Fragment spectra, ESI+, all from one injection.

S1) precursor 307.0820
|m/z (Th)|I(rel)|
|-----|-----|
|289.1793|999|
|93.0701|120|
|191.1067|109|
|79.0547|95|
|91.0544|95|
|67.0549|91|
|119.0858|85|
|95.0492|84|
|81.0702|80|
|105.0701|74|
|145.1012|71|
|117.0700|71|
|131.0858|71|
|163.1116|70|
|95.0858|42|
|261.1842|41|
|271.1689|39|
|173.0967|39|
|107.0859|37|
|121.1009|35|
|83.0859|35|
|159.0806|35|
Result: Ion formula probably C15H15O7+. The call may need more than this one scan. Some main peaks are unassigned, so the spectrum may be mixed. It comes off at 289 s.

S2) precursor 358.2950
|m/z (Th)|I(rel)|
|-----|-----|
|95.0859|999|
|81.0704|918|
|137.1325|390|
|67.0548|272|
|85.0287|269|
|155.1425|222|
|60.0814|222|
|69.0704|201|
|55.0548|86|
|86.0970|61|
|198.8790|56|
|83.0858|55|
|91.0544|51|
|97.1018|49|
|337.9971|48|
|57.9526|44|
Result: Ion formula probably C20H40NO4+. It comes off at 290 s.
Peak formulas, by exact mass: 155.1425: C10H19O+; 137.1325: C10H17+; 97.1018: C7H13+; 95.0859: C7H11+; 91.0544: C7H7+; 86.0970: C5H12N+; 85.0287: C4H5O2+; 83.0858: C6H11+; 81.0704: C6H9+; 69.0704: C5H9+; 67.0548: C5H7+; 60.0814: C3H10N+; 55.0548: C4H7+

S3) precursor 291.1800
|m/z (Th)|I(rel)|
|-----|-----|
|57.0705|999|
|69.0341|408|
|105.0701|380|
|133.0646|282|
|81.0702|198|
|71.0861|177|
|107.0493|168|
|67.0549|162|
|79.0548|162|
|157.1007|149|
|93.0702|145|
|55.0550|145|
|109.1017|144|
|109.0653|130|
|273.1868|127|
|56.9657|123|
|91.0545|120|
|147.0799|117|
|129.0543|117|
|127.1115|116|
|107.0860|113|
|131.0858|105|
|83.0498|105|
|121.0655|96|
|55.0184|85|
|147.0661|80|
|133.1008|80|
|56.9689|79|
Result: C14H27O6+; most likely C14H26O6 as [M+H]+. No structure assigned. It comes off at 290 s.
Peak formulas, by exact mass: 157.1007: C12H13+ loss of C2H14O6; 147.0799: C10H11O+ loss of C4H16O5; 147.0661: C6H11O4+ loss of C8H16O2; 133.1008: C10H13+ loss of C4H14O6; 133.0646: C9H9O+ loss of C5H18O5; 131.0858: C10H11+ loss of C4H16O6; 129.0543: C6H9O3+ loss of C8H18O3; 127.1115: C8H15O+ loss of C6H12O5; 121.0655: C8H9O+ loss of C6H18O5; 109.1017: C8H13+ loss of C6H14O6; 109.0653: C7H9O+ loss of C7H18O5; 107.0860: C8H11+ loss of C6H16O6; 107.0493: C7H7O+ loss of C7H20O5; 105.0701: C8H9+ loss of C6H18O6; 93.0702: C7H9+ loss of C7H18O6; 91.0545: C7H7+; 83.0498: C5H7O+; 81.0702: C6H9+; 79.0548: C6H7+; 71.0861: C5H11+; 69.0341: C4H5O+; 67.0549: C5H7+; 57.0705: C4H9+; 55.0550: C4H7+; 55.0184: C3H3O+

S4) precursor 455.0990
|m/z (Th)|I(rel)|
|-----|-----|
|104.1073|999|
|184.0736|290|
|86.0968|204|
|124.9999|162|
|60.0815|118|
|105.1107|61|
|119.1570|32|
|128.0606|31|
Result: Small ions: 104.1073 C5H14NO+, 86.0968 C5H12N+, 60.0815 C3H10N+. Possible markers: 104.1073 (choline). It comes off at 291 s.

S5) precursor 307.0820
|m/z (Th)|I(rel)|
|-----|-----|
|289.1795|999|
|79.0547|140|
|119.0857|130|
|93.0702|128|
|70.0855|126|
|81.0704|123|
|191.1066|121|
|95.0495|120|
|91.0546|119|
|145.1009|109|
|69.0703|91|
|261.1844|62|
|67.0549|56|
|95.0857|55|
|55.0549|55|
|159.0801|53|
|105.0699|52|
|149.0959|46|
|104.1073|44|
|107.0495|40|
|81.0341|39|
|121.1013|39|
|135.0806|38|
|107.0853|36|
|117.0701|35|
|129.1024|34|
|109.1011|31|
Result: Ion formula probably C15H15O7+. The call may need more than this one scan. It comes off at 291 s.

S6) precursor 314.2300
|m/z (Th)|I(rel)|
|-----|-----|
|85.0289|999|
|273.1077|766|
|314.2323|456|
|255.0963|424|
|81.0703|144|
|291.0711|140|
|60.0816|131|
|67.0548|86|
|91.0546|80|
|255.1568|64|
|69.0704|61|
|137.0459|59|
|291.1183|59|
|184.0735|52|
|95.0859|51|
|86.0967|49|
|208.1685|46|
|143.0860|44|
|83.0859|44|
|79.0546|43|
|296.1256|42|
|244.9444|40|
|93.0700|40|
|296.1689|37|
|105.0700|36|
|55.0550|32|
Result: Small ions: 95.0859 C7H11+, 91.0546 C7H7+, 85.0289 C4H5O2+, 81.0703 C6H9+, 69.0704 C5H9+, 67.0548 C5H7+, 60.0816 C3H10N+. Possible markers: 85.0289 (the acylcarnitine marker). It comes off at 292 s.

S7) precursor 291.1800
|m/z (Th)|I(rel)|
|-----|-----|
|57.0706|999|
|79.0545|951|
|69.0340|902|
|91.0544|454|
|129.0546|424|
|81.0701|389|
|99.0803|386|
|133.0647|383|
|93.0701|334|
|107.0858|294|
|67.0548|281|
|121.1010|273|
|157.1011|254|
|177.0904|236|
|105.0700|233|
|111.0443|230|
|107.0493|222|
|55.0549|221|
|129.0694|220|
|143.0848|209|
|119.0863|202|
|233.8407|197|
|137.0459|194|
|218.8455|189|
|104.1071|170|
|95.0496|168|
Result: C14H27O6+; most likely C14H26O6 as [M+H]+. No structure assigned. It comes off at 292 s.
Peak formulas, by exact mass: 177.0904: C11H13O2+ loss of C3H14O4; 157.1011: C12H13+ loss of C2H14O6; 143.0848: C11H11+ loss of C3H16O6; 137.0459: C4H9O5+ loss of C10H18O; 133.0647: C9H9O+ loss of C5H18O5; 129.0694: C10H9+ loss of C4H18O6; 129.0546: C6H9O3+ loss of C8H18O3; 121.1010: C9H13+ loss of C5H14O6; 119.0863: C9H11+ loss of C5H16O6; 111.0443: C6H7O2+ loss of C8H20O4; 107.0858: C8H11+ loss of C6H16O6; 107.0493: C7H7O+ loss of C7H20O5; 105.0700: C8H9+ loss of C6H18O6; 99.0803: C6H11O+ loss of C8H16O5; 95.0496: C6H7O+ loss of C8H20O5; 93.0701: C7H9+ loss of C7H18O6; 91.0544: C7H7+; 81.0701: C6H9+; 79.0545: C6H7+; 69.0340: C4H5O+; 67.0548: C5H7+; 57.0706: C4H9+; 55.0549: C4H7+

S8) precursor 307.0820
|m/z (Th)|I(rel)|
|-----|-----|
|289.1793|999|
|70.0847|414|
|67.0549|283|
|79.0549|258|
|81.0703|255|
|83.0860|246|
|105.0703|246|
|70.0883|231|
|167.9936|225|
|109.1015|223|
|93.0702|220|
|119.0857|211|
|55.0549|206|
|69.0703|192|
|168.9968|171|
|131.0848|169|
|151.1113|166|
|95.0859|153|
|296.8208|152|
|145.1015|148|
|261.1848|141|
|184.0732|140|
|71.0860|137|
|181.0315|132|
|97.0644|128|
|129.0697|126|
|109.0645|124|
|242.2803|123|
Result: Small ions: 145.1015 C11H13+, 119.0857 C9H11+, 109.1015 C8H13+, 105.0703 C8H9+, 95.0859 C7H11+, 93.0702 C7H9+, 83.0860 C6H11+, 81.0703 C6H9+, 79.0549 C6H7+, 69.0703 C5H9+, 67.0549 C5H7+, 55.0549 C4H7+. It comes off at 292 s.

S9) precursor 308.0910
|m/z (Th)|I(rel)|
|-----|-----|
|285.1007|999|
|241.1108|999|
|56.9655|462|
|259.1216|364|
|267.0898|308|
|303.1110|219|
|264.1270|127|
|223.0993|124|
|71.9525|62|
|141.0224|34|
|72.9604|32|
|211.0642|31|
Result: Reads as metal adduct ion. It comes off at 292 s.

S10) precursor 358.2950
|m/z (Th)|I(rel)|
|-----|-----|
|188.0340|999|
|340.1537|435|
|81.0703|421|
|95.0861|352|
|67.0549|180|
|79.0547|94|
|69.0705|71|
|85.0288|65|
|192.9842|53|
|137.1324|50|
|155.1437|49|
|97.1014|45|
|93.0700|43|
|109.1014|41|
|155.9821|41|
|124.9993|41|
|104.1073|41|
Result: Ion formula probably C20H40NO4+. A better scan would help confirm this. It comes off at 293 s.

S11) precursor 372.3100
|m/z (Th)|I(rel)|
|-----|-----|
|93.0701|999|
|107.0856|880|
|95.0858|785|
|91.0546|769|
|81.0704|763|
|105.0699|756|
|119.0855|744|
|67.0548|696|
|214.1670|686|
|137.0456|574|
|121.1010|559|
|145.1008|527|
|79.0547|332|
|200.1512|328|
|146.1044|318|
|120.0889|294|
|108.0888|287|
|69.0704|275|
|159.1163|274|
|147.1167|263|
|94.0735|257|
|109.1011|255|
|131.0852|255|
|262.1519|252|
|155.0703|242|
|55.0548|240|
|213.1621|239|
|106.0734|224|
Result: Ion formula probably C21H42NO4+. It comes off at 293 s.
Peak formulas, by exact mass: 159.1163: C12H15+; 155.0703: C8H11O3+; 147.1167: C11H15+; 145.1008: C11H13+; 131.0852: C10H11+; 121.1010: C9H13+; 119.0855: C9H11+; 109.1011: C8H13+; 107.0856: C8H11+; 105.0699: C8H9+; 95.0858: C7H11+; 93.0701: C7H9+; 91.0546: C7H7+; 81.0704: C6H9+; 79.0547: C6H7+; 69.0704: C5H9+; 67.0548: C5H7+; 55.0548: C4H7+

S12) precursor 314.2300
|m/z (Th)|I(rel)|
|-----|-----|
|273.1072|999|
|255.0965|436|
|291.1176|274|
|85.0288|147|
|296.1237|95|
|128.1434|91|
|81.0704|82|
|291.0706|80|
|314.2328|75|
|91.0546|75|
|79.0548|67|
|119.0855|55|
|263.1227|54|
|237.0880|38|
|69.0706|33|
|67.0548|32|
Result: Ion formula probably C17H32NO4+. A better scan would help confirm this. Some main peaks are unassigned, so the spectrum may be mixed. It comes off at 293 s.

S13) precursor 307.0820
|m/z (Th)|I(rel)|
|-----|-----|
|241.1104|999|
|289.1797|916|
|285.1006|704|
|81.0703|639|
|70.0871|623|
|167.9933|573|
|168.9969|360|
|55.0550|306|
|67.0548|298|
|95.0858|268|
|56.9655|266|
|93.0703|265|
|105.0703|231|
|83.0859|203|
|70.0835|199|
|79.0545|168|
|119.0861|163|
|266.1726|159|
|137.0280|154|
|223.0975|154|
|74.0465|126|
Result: Small ions: 119.0861 C9H11+, 105.0703 C8H9+, 95.0858 C7H11+, 93.0703 C7H9+, 83.0859 C6H11+, 81.0703 C6H9+, 79.0545 C6H7+, 67.0548 C5H7+, 55.0550 C4H7+. It comes off at 294 s.

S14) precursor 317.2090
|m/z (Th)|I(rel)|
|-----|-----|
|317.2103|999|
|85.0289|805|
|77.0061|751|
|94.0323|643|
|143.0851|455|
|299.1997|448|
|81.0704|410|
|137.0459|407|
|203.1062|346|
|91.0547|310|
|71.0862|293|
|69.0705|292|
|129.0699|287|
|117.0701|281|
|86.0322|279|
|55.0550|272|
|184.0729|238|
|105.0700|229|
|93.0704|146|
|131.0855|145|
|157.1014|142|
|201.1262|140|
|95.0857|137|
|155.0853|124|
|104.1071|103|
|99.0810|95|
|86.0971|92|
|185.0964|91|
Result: Losses from the precursor: H2O to 299.1997. Small ions: 157.1014 C12H13+, 117.0701 C9H9+, 105.0700 C8H9+, 104.1071 C5H14NO+, 95.0857 C7H11+, 93.0704 C7H9+, 91.0547 C7H7+, 86.0971 C5H12N+, 85.0289 C4H5O2+, 81.0704 C6H9+, 71.0862 C5H11+, 69.0705 C5H9+, 55.0550 C4H7+. Possible markers: 91.0547 (benzyl or tropylium). It comes off at 294 s.

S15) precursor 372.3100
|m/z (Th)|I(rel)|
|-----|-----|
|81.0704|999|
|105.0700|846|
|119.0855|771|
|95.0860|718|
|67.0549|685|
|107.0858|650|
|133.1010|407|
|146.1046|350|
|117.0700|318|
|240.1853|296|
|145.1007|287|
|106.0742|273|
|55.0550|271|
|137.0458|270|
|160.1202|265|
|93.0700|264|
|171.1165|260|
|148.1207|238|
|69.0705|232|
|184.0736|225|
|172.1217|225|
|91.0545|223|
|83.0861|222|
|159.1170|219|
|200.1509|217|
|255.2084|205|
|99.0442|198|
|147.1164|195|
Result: Ion formula probably C21H42NO4+. It comes off at 294 s.
Peak formulas, by exact mass: 171.1165: C13H15+; 159.1170: C12H15+; 147.1164: C11H15+; 145.1007: C11H13+; 133.1010: C10H13+; 119.0855: C9H11+; 117.0700: C9H9+; 107.0858: C8H11+; 105.0700: C8H9+; 99.0442: C5H7O2+; 95.0860: C7H11+; 93.0700: C7H9+; 91.0545: C7H7+; 83.0861: C6H11+; 81.0704: C6H9+; 69.0705: C5H9+; 67.0549: C5H7+; 55.0550: C4H7+

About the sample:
Sample origin: Papio
Instrument: Q Exactive
Preparation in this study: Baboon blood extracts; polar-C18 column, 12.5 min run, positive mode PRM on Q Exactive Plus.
Material: blood
Method: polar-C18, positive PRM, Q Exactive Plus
Study: Massive UTEP BB Pos PRM 04192019
